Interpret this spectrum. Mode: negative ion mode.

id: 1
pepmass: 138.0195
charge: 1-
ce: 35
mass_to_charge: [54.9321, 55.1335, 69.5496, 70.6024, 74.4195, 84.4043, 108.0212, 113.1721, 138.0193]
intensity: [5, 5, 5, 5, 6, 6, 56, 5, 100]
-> Likely formula C6H5NO3 ([M-H]-, ion C6H4NO3-). Retention 475 s.

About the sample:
Organism or sample type: Vibrio cholerae
Acquired on: Thermo Fusion Orbitrap
Material: bacterial cells
Method: hilic neg
Strain: N16961 background
Sample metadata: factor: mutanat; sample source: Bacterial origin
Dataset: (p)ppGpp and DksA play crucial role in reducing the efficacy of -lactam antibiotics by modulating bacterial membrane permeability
